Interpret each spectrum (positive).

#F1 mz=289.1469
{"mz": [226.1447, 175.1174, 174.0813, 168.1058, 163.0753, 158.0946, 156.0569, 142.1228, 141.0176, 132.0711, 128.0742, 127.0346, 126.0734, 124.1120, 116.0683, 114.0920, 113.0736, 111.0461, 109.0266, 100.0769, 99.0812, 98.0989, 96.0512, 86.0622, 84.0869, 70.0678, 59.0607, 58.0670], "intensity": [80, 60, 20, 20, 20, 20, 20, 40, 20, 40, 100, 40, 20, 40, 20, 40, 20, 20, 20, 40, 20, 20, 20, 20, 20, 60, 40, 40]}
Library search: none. No formula scored well. By mass alone: 111.0461 C6H7O2+, 86.0622 C4H8NO+, 59.0607 C2H7N2+, 58.0670 C3H8N+. Observed at 7.5 min.

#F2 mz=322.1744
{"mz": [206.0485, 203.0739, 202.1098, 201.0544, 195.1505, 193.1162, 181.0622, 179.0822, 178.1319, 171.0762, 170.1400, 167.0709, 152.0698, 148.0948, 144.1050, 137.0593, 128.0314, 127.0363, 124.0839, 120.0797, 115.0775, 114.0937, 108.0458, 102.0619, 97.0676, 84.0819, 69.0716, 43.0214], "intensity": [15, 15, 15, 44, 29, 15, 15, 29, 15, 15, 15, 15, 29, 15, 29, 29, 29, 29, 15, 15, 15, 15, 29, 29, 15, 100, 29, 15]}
Tentative composition C14H25N3NaO4+. The call may need more than this one scan. Estimated probability 0.59. Observed at 7.3 min.
Assigned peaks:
69.0716 = C5H9+
84.0819 = C5H10N+
108.0458 = C6H6NO+
114.0937 = C6H12NO+
115.0775 = C6H11O2+
120.0797 = C6H11NNa+
124.0839 = C4H11N3Na+
128.0314 = C3H7NNaO3+
152.0698 = C6H11NNaO2+
167.0709 = C9H11O3+
178.1319 = C8H17N3Na+
195.1505 = C11H19N2O+
202.1098 = C9H16NO4+
Chance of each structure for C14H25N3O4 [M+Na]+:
Leu-Ala-Pro, CC(C)CC(N)C(=O)NC(C)C(=O)N1CCCC1C(=O)O 0.12
Ile-Ala-Pro, CCC(C)C(N)C(=O)NC(C)C(=O)N1CCCC1C(=O)O 0.05
none of these 0.83

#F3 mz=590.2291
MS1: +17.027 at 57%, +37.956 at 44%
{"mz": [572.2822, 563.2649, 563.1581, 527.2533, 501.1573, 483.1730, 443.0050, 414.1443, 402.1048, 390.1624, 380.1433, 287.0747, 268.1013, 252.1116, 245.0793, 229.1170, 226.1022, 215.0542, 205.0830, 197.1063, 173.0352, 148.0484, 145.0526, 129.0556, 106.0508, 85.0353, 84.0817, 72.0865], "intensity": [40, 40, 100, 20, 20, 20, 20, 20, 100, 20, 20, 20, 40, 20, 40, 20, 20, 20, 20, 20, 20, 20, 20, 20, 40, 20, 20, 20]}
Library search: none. No formula scored well. By mass alone: 106.0508 C3H8NO3+, 84.0817 C5H10N+. Possible markers: 84.0817 (lysine or pipecolate immonium). Observed at 7.4 min.

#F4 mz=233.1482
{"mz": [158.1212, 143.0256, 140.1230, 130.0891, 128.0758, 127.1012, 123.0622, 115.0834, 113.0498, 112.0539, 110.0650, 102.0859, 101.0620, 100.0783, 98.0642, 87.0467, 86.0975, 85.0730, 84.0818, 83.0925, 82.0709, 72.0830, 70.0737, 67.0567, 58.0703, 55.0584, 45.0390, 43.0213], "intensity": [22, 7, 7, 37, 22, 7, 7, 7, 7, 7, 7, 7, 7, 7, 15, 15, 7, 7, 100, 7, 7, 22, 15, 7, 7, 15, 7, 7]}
Tentative composition C10H21N2O4+. Much of the strong signal is not assigned to this ion. Observed at 7.5 min.

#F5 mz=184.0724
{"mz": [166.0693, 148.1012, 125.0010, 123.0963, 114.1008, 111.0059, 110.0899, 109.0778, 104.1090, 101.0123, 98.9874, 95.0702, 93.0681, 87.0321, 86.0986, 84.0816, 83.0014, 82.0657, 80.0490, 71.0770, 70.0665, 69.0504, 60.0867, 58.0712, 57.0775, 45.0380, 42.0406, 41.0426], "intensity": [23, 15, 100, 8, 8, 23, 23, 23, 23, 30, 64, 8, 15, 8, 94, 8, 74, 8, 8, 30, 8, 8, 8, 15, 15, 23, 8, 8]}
The ion is C5H15NO4P+. Observed at 7.6 min.

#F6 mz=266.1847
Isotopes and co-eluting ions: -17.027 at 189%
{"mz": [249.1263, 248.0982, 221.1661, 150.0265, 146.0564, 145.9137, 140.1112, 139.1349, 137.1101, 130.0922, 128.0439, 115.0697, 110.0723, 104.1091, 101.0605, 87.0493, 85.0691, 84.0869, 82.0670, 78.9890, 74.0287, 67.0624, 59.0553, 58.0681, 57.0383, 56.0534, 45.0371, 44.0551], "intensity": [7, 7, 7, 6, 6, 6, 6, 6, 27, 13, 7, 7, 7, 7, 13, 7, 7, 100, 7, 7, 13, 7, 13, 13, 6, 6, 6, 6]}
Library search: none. No formula scored well. By mass alone: 104.1091 C5H14NO+, 82.0670 C5H8N+. Observed at 7.4 min.

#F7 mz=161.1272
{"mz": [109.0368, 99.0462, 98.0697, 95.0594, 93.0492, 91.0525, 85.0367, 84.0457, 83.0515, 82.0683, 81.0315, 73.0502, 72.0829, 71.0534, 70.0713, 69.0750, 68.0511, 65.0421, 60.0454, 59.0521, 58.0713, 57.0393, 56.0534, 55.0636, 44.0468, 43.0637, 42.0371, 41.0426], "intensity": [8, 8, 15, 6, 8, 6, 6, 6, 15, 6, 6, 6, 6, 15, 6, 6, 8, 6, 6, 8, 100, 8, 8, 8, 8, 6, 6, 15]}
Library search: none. No formula scored well. Observed at 7.4 min.

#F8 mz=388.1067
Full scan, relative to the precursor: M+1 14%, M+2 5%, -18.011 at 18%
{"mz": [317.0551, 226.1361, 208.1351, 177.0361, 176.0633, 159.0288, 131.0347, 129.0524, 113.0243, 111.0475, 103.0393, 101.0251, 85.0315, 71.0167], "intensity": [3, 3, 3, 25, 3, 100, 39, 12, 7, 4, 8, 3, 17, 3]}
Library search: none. No formula scored well. By mass alone: 113.0243 C5H5O3+, 103.0393 C4H7O3+. Observed at 7.6 min.

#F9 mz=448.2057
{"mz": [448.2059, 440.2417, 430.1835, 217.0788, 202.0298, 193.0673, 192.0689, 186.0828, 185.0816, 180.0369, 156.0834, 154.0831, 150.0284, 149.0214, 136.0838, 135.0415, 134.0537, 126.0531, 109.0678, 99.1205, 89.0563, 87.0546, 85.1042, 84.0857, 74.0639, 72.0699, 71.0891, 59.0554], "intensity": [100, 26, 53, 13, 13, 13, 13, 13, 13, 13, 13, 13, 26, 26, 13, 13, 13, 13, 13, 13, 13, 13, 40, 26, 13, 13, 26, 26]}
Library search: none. No formula scored well. By mass alone: 87.0546 C3H7N2O+. The spectrum may be mixed. Observed at 7.3 min.

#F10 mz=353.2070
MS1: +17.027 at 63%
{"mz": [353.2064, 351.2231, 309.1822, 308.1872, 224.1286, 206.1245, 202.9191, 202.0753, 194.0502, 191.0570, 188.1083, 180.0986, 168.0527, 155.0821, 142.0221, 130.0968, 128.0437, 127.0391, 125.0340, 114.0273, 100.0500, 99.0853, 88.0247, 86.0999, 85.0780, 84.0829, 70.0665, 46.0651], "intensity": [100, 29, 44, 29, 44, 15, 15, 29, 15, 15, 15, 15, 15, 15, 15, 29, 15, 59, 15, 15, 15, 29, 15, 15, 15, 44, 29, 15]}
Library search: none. No formula scored well. Precursor loses CH3NO to 308.1872. By mass alone: 100.0500 C3H6N3O+, 85.0780 C4H9N2+, 84.0829 C5H10N+, 70.0665 C4H8N+, 46.0651 C2H8N+. Possible markers: 84.0829 (lysine or pipecolate immonium), 70.0665 (proline immonium). Observed at 7.6 min.

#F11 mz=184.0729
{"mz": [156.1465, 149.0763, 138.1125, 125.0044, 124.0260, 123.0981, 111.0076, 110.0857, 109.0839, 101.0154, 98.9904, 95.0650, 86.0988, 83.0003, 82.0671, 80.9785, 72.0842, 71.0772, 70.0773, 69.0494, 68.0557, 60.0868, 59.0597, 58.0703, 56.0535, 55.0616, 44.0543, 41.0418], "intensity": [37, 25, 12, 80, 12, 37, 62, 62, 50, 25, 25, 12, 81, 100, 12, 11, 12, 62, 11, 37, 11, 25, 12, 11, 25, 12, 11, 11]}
The ion is C5H15NO4P+. This scan alone may not settle the call. Much of the strong signal is not assigned to this ion. Observed at 7.5 min.

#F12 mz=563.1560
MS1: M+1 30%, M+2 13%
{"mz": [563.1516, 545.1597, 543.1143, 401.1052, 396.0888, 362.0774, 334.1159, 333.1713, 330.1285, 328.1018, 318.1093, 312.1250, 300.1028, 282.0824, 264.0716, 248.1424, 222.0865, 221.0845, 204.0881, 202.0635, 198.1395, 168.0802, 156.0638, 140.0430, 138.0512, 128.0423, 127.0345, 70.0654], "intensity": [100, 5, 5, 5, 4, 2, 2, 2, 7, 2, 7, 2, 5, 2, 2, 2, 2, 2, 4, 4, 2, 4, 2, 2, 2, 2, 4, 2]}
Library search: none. No formula scored well. Precursor loses C6H10O5 to 401.1052. By mass alone: 70.0654 C4H8N+. Possible markers: 70.0654 (proline immonium). Observed at 7.4 min.

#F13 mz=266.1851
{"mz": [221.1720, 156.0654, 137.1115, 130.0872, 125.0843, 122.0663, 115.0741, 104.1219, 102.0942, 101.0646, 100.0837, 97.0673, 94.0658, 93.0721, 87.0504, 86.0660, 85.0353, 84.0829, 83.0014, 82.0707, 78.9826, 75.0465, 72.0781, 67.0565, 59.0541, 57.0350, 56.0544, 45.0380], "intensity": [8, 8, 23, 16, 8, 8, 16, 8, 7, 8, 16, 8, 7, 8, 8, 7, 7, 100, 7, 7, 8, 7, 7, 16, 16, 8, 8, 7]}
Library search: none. Ranked ion formulas (unconfirmed): C12H29NO3P+ (score 0.09, explains 42%). By mass alone: 84.0829 C5H10N+, 57.0350 C3H5O+. Possible markers: 84.0829 (lysine or pipecolate immonium). Observed at 7.5 min.

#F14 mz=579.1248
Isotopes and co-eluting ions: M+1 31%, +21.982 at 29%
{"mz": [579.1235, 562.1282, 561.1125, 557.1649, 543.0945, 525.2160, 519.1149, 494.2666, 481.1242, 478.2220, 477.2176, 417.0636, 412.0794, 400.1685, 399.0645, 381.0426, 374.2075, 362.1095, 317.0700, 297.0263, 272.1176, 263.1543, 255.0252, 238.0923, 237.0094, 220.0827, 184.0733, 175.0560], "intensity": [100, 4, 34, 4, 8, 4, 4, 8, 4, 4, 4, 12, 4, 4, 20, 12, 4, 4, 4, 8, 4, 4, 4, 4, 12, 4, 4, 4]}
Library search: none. Ranked ion formulas (unconfirmed): C30H28O8PS+ (score 0.11, explains 74%). Precursor loses C6H12O6 to 399.0645, C12H20O10 to 255.0252. Observed at 7.4 min.

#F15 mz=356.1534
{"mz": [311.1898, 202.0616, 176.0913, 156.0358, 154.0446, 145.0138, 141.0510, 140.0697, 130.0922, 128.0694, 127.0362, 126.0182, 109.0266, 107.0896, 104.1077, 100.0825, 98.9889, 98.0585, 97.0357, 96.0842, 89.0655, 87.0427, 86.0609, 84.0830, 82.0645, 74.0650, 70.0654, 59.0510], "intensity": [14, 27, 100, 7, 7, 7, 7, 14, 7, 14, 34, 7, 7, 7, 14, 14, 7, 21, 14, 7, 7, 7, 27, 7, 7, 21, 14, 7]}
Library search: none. No formula scored well. Precursor loses C6H12O6 to 176.0913. By mass alone: 104.1077 C5H14NO+, 86.0609 C4H8NO+, 84.0830 C5H10N+, 70.0654 C4H8N+, 59.0510 C3H7O+. Observed at 7.4 min.

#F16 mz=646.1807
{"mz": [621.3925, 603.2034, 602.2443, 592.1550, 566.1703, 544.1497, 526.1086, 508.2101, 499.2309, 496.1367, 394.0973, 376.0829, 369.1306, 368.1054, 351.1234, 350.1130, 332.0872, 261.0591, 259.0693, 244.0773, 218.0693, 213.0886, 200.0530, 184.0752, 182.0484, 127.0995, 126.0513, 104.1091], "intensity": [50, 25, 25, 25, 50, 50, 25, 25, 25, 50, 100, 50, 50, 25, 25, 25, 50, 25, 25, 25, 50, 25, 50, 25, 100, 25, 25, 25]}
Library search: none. No formula scored well. Precursor loses 3 H2O to 592.1550. By mass alone: 104.1091 C5H14NO+. Possible markers: 104.1091 (choline). Observed at 7.4 min.

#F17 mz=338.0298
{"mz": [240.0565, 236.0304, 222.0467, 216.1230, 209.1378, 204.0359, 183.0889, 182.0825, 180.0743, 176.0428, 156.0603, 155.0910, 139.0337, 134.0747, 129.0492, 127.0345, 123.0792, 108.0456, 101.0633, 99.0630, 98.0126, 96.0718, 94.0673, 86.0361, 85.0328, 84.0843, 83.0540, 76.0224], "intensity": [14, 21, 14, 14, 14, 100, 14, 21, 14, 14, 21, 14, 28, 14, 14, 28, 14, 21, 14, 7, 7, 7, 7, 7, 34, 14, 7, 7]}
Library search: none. No formula scored well. Precursor loses H3PO4 to 240.0565. By mass alone: 94.0673 C6H8N+. Observed at 7.5 min.

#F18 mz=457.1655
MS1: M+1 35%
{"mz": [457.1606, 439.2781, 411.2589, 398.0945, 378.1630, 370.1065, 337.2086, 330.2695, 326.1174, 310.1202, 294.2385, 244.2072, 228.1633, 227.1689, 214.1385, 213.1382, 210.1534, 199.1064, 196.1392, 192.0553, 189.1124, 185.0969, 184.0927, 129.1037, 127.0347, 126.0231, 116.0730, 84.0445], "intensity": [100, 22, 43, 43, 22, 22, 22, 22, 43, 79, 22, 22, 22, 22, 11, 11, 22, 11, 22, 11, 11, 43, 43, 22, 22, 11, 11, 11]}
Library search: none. No formula scored well. Precursor loses C3H9N to 398.0945. By mass alone: 116.0730 C5H10NO2+. Observed at 7.3 min.

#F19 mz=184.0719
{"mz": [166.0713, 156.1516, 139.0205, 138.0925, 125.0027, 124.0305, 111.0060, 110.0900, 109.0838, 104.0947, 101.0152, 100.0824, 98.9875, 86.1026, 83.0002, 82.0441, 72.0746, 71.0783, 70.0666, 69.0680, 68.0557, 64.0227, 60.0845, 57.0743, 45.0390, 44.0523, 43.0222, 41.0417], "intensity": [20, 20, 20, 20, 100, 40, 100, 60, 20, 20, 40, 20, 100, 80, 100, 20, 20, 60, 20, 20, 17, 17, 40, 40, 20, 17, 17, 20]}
The ion is C5H15NO4P+. This scan alone may not settle the call. Much of the strong signal is not assigned to this ion. Observed at 7.6 min.

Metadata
Source: Haliotis discus hannai
Acquired on: ABI Sciex 5600 TripleTOF
Study design: Juvenile Pacific abalone were acclimated at 10 °C or 30 °C for 62 days, then exposed to acute 31 °C heat stress. Hepatopancreas metabolomes were compared before and after heat exposure to study metabolic adaptation to heat.
Acclimation: 30 °C for 62 days
Material: hepatopancreas
Treatment: 31 °C acute heat for 3 hours
Method: positive ion mode, HILIC
Sample: chromatography: HILIC; Acquity UPLC BEH Amide (100 x 2.1mm, 1.7µm)
Title: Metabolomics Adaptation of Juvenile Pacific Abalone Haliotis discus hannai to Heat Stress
